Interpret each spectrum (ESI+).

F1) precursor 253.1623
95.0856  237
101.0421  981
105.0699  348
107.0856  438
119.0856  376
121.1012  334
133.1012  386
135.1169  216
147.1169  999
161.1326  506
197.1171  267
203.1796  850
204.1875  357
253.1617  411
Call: Ion formula probably C15H25OS+. (p = 0.75). Observed at 602 s.
Assigned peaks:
  m/z 95.0856 C7H11+ loss of C8H14OS
  m/z 101.0421 C5H9S+ loss of C10H16O
  m/z 105.0699 C8H9+ loss of C7H16OS
  m/z 107.0856 C8H11+ loss of C7H14OS
  m/z 119.0856 C9H11+ loss of C6H14OS
  m/z 121.1012 C9H13+ loss of C6H12OS
  m/z 133.1012 C10H13+ loss of C5H12OS
  m/z 135.1169 C10H15+ loss of C5H10OS
  m/z 147.1169 C11H15+ loss of C4H10OS
  m/z 161.1326 C12H17+ loss of C3H8OS
  m/z 203.1796 C15H23+ loss of H2OS
  m/z 204.1875 C15H24+•
  m/z 253.1617 C15H25OS+ precursor

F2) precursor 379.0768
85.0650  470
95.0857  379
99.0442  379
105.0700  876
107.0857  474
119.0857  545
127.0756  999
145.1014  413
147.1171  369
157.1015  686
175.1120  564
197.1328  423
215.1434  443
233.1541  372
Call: Ranked ion formulas (unconfirmed): C16H20BrN4O2+ (score 0.75, explains 96%); C19H20ClO4S+ (score 0.12, explains 96%). The first would be C16H19BrN4O2 as [M+H]+. If C16H20BrN4O2+: fragments: 175.1120 C12H15O+, 157.1015 C12H13+, 147.1171 C11H15+, 145.1014 C11H13+, 127.0756 C7H11O2+, 119.0857 C9H11+, 107.0857 C8H11+, 105.0700 C8H9+, 99.0442 C5H7O2+, 95.0857 C7H11+, 85.0650 C5H9O+. Observed at 603 s.

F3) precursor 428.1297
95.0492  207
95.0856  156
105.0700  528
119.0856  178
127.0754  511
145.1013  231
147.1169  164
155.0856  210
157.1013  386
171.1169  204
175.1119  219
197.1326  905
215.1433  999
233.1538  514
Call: Low-mass fragments fit 171.1169 C13H15+, 157.1013 C12H13+, 155.0856 C12H11+, 147.1169 C11H15+, 145.1013 C11H13+, 127.0754 C7H11O2+, 119.0856 C9H11+, 105.0700 C8H9+, 95.0856 C7H11+, 95.0492 C6H7O+. Ranked ion formulas (unconfirmed): C17H22N3O10+ (score 0.33, explains 96%). Observed at 604 s.

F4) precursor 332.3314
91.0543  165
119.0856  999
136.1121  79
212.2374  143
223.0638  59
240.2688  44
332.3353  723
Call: Ranked ion formulas (unconfirmed): C23H42N+ (score 0.68, explains 74%). If C23H42N+: fragments: 240.2688 C16H34N+, 212.2374 C14H30N+, 136.1121 C9H14N+, 119.0856 C9H11+, 91.0543 C7H7+. Observed at 605 s.

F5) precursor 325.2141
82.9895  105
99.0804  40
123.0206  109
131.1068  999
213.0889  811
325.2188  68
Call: Ion formula probably C15H34O5P+. (p = 0.78). Observed at 608 s.
Assigned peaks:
  m/z 82.9895 H4O3P+
  m/z 99.0804 C6H11O+
  m/z 123.0206 C3H8O3P+
  m/z 131.1068 C7H15O2+ loss of C8H19O3P
  m/z 213.0889 C7H18O5P+ loss of C8H16

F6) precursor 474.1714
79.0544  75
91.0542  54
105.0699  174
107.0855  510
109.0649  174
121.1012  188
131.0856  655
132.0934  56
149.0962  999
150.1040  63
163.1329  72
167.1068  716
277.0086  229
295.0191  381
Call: Low-mass fragments fit 167.1068 C10H15O2+, 163.1329 C8H19O3+, 149.0962 C10H13O+, 131.0856 C10H11+, 121.1012 C9H13+, 109.0649 C7H9O+, 107.0855 C8H11+, 105.0699 C8H9+, 91.0542 C7H7+, 79.0544 C6H7+. Observed at 613 s.

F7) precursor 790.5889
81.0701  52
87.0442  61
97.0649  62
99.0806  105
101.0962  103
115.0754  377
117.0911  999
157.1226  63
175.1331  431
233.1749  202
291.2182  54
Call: [M+NH4]+ of C39H80O14, probably CC(O)COC(C)COC(C)COC(C)COC(C)COC(C)COC(C)COC(C)COC(C)COC(C)COC(C)COC(C)COC(C)CO. (p = 0.76). Observed at 615 s.
Possible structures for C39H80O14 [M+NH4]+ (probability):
  CC(O)COC(C)COC(C)COC(C)COC(C)COC(C)COC(C)COC(C)COC(C)COC(C)COC(C)COC(C)COC(C)CO (0.76)
  none of these (0.24)
Assigned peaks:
  m/z 81.0701 C6H9+
  m/z 87.0442 C4H7O2+
  m/z 97.0649 C6H9O+
  m/z 99.0806 C6H11O+
  m/z 101.0962 C6H13O+
  m/z 115.0754 C6H11O2+
  m/z 117.0911 C6H13O2+
  m/z 157.1226 C9H17O2+
  m/z 175.1331 C9H19O3+
  m/z 233.1749 C12H25O4+

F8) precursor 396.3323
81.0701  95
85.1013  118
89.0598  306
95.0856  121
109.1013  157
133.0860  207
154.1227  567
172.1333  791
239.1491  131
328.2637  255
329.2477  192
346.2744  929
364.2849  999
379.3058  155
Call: Ion formula probably C20H46NO6+. A better scan would help confirm this. (p = 0.84). Observed at 615 s.
Assigned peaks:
  m/z 81.0701 C6H9+
  m/z 85.1013 C6H13+
  m/z 89.0598 C4H9O2+
  m/z 95.0856 C7H11+
  m/z 109.1013 C8H13+
  m/z 133.0860 C6H13O3+
  m/z 154.1227 C9H16NO+
  m/z 172.1333 C9H18NO2+
  m/z 239.1491 C10H23O6+ loss of C10H23N
  m/z 379.3058 C20H43O6+ loss of NH3

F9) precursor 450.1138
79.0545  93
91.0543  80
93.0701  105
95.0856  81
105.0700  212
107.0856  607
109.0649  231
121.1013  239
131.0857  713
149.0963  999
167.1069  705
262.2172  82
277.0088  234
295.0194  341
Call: Low-mass fragments fit 167.1069 C10H15O2+, 149.0963 C10H13O+, 131.0857 C10H11+, 121.1013 C9H13+, 109.0649 C7H9O+, 107.0856 C8H11+, 105.0700 C8H9+, 95.0856 C7H11+, 93.0701 C7H9+, 91.0543 C7H7+, 79.0545 C6H7+. Ranked ion formulas (unconfirmed): C28H17FNO4+ (score 0.50, explains 94%). The first would be C28H16FNO4 as [M+H]+. Observed at 617 s.

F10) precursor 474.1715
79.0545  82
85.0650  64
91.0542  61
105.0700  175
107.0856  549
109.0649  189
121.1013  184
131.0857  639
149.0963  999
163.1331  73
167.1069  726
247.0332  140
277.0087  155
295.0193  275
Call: Low-mass fragments fit 167.1069 C10H15O2+, 163.1331 C8H19O3+, 149.0963 C10H13O+, 131.0857 C10H11+, 121.1013 C9H13+, 109.0649 C7H9O+, 107.0856 C8H11+, 105.0700 C8H9+, 91.0542 C7H7+, 85.0650 C5H9O+, 79.0545 C6H7+. Observed at 619 s.

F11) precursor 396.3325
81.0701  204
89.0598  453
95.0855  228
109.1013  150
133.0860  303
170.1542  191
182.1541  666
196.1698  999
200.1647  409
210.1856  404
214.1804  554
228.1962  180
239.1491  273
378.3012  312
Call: Ion formula probably C20H46NO6+. (p = 0.53). Observed at 622 s.
Assigned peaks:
  m/z 81.0701 C6H9+
  m/z 89.0598 C4H9O2+
  m/z 95.0855 C7H11+
  m/z 109.1013 C8H13+
  m/z 133.0860 C6H13O3+
  m/z 170.1542 C10H20NO+
  m/z 182.1541 C11H20NO+
  m/z 196.1698 C12H22NO+
  m/z 200.1647 C11H22NO2+ loss of C9H24O4
  m/z 210.1856 C13H24NO+ loss of C7H22O5
  m/z 214.1804 C12H24NO2+ loss of C8H22O4
  m/z 239.1491 C10H23O6+ loss of C10H23N

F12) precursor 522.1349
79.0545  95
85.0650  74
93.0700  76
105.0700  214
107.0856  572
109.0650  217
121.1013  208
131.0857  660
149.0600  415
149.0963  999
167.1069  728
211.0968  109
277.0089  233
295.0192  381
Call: Low-mass fragments fit 167.1069 C10H15O2+, 149.0963 C10H13O+, 131.0857 C10H11+, 121.1013 C9H13+, 109.0650 C7H9O+, 107.0856 C8H11+, 105.0700 C8H9+, 93.0700 C7H9+, 85.0650 C5H9O+, 79.0545 C6H7+. Observed at 623 s.

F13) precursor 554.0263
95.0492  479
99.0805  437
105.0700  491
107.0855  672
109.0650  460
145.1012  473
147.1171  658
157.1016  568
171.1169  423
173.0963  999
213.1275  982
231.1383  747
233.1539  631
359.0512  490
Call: Low-mass fragments fit 171.1169 C13H15+, 157.1016 C12H13+, 147.1171 C11H15+, 145.1012 C11H13+, 109.0650 C7H9O+, 107.0855 C8H11+, 105.0700 C8H9+, 99.0805 C6H11O+, 95.0492 C6H7O+. Observed at 625 s.

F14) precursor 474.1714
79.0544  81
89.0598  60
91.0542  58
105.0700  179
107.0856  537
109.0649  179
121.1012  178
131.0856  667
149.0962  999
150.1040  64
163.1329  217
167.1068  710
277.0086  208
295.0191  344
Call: Low-mass fragments fit 167.1068 C10H15O2+, 163.1329 C8H19O3+, 149.0962 C10H13O+, 131.0856 C10H11+, 121.1012 C9H13+, 109.0649 C7H9O+, 107.0856 C8H11+, 105.0700 C8H9+, 91.0542 C7H7+, 89.0598 C4H9O2+, 79.0544 C6H7+. Observed at 625 s.

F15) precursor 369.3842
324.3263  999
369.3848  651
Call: [M+H]+ of C23H48N2O; probably Stearamidopropyl dimethylamine, CCCCCCCCCCCCCCCCCC(=O)NCCCN(C)C or a near isomer. (p = 0.81). Observed at 626 s.
Possible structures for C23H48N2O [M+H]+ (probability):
  Stearamidopropyl dimethylamine, CCCCCCCCCCCCCCCCCC(=O)NCCCN(C)C (0.81)
  none of these (0.19)
Assigned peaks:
  m/z 324.3263 C21H42NO+ loss of C2H7N
  m/z 369.3848 C23H49N2O+ precursor

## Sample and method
Source given for the study: environmental samples
Acquired on: Q Exactive
Study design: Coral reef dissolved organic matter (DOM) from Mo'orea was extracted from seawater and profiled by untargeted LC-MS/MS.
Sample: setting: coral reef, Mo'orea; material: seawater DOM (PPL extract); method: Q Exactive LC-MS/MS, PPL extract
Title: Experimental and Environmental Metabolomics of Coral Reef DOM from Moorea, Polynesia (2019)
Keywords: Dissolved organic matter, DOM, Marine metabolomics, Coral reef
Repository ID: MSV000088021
